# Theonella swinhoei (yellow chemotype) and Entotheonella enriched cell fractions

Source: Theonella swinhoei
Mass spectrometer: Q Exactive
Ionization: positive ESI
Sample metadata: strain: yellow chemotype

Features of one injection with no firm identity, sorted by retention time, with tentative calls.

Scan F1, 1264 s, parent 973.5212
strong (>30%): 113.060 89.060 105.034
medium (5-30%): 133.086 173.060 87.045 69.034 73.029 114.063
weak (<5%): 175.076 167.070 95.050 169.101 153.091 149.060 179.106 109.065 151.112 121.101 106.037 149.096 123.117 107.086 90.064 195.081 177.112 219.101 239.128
Fragments with one fitting formula: 89.060 C4H9O2+, 87.045 C4H7O2+, 73.029 C3H5O2+. Often a marker: 89.060 (polyethylene glycol unit); isomers are possible.

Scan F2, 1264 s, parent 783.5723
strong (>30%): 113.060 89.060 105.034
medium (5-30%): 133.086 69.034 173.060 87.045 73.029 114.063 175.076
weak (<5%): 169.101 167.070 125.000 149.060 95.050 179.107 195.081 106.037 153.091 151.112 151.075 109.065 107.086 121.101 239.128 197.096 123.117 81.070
Fragments with one fitting formula: 89.060 C4H9O2+, 87.045 C4H7O2+, 73.029 C3H5O2+. Often a marker: 89.060 (polyethylene glycol unit); isomers are possible.

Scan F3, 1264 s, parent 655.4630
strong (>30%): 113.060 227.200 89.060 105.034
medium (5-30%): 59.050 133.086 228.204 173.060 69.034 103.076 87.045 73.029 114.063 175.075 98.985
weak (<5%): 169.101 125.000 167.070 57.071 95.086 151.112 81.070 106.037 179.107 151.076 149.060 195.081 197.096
Ion formula probably C33H67O12+. Another ion of the same compound would help confirm this. Confidence 0.68.
Peak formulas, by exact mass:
- 59.050 C3H7O+
- 69.034 C4H5O+
- 73.029 C3H5O2+
- 87.045 C4H7O2+
- 89.060 C4H9O2+
- 103.076 C5H11O2+
- 105.034 C7H5O+
- 113.060 C6H9O2+
- 169.101 C13H13+
- 175.075 C11H11O2+
- 227.200 C14H27O2+

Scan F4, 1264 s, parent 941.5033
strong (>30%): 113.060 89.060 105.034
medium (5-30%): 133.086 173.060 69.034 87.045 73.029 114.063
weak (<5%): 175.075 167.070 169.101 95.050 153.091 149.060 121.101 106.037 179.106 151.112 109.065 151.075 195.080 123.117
Fragments with one fitting formula: 89.060 C4H9O2+, 87.045 C4H7O2+, 73.029 C3H5O2+. Often a marker: 89.060 (polyethylene glycol unit); isomers are possible.

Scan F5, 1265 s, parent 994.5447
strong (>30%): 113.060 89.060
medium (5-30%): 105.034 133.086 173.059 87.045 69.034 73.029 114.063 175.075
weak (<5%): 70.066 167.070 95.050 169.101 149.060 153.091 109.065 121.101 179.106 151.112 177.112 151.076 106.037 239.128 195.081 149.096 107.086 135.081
Fragments with one fitting formula: 89.060 C4H9O2+, 87.045 C4H7O2+, 73.029 C3H5O2+. Often a marker: 89.060 (polyethylene glycol unit); isomers are possible.

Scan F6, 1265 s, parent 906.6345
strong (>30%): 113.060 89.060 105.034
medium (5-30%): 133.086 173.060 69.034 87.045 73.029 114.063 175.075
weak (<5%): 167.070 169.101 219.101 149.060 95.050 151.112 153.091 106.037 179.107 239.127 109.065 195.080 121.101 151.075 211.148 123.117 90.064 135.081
Fragments with one fitting formula: 89.060 C4H9O2+, 87.045 C4H7O2+, 73.029 C3H5O2+. Often a marker: 89.060 (polyethylene glycol unit); isomers are possible.

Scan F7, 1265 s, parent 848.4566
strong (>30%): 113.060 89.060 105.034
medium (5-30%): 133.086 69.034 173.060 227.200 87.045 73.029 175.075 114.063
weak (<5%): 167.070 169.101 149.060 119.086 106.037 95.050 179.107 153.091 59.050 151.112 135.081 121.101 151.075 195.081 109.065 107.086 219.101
Fragments with one fitting formula: 89.060 C4H9O2+, 87.045 C4H7O2+, 73.029 C3H5O2+. Often a marker: 89.060 (polyethylene glycol unit); isomers are possible.

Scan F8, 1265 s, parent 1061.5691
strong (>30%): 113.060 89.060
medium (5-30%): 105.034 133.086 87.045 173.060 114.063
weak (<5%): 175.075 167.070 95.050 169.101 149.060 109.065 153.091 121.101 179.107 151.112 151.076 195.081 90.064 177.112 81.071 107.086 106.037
Fragments with one fitting formula: 89.060 C4H9O2+, 87.045 C4H7O2+. Often a marker: 89.060 (polyethylene glycol unit); isomers are possible.

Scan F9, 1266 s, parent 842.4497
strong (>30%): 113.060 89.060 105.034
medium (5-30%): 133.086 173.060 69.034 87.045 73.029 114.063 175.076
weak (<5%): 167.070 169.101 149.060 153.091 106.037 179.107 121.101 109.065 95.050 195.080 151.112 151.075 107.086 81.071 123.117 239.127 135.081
Ion C42H68NO16+, likely [M+NH4]+ of C42H64O16; structure open. Confidence 0.84.
Peak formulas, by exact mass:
- 69.034 C4H5O+
- 73.029 C3H5O2+
- 87.045 C4H7O2+
- 89.060 C4H9O2+
- 105.034 C7H5O+
- 113.060 C6H9O2+
- 167.070 C9H11O3+
- 175.076 C11H11O2+

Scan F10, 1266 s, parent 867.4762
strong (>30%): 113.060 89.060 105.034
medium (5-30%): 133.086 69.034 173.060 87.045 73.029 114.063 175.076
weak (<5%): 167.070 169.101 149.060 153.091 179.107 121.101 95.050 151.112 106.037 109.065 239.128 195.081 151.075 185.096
Fragments with one fitting formula: 89.060 C4H9O2+, 87.045 C4H7O2+, 73.029 C3H5O2+. Often a marker: 89.060 (polyethylene glycol unit); isomers are possible.

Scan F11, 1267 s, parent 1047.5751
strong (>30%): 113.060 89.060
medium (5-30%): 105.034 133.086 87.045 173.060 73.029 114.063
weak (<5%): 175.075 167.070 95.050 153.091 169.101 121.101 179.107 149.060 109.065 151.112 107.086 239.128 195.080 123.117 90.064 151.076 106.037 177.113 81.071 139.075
Fragments with one fitting formula: 89.060 C4H9O2+, 87.045 C4H7O2+, 73.029 C3H5O2+. Often a marker: 89.060 (polyethylene glycol unit); isomers are possible.

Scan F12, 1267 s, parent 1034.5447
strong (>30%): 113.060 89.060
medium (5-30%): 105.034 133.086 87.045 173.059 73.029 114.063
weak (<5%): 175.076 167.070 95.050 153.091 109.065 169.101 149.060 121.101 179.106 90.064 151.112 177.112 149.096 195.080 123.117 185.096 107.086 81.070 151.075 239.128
Fragments with one fitting formula: 89.060 C4H9O2+, 87.045 C4H7O2+, 73.029 C3H5O2+. Often a marker: 89.060 (polyethylene glycol unit); isomers are possible.

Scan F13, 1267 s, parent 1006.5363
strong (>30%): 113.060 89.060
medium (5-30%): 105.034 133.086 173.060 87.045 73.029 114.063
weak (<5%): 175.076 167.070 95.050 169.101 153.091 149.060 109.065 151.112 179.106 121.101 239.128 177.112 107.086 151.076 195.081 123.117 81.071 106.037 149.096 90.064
Fragments with one fitting formula: 89.060 C4H9O2+, 87.045 C4H7O2+, 73.029 C3H5O2+. Often a marker: 89.060 (polyethylene glycol unit); isomers are possible.

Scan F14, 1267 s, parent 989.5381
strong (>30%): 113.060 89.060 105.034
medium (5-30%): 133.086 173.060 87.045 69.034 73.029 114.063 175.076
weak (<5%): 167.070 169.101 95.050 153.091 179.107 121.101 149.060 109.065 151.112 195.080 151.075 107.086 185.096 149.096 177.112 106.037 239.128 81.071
Fragments with one fitting formula: 89.060 C4H9O2+, 87.045 C4H7O2+, 73.029 C3H5O2+. Often a marker: 89.060 (polyethylene glycol unit); isomers are possible.

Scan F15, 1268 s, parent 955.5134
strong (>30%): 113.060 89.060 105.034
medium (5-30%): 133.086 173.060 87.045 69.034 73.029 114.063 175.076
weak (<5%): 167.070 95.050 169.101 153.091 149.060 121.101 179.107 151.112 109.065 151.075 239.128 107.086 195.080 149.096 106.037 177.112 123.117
Ion formula probably C47H80NaO18+. The call may need more than this one scan. Confidence 0.54.
Peak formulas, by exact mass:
- 69.034 C4H5O+
- 73.029 C3H5O2+
- 87.045 C4H7O2+
- 89.060 C4H9O2+
- 105.034 C7H5O+
- 113.060 C6H9O2+
Possible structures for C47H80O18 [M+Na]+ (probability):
- COC1CCC(OC2C(C)C(C3CCC(C4CCC(C5(C)OC6(OC(CC7OC(O)(C(O)C(=O)O)C(C)C(O)C7(C)OC)CC(OC)C6C)C(C)C5OC)O4)O3)OC(C)(O)C2C)OC1C (0.23)
- COC1CCC(OC2C(C)C(C3CCC(C4CCC(C5(C)OC6(OC(CC7OC(O)(C(O)C(=O)O)C(C)C(OC)C7(C)O)CC(OC)C6C)C(C)C5OC)O4)O3)OC(C)(O)C2C)OC1C (0.12)
- not listed (0.65)
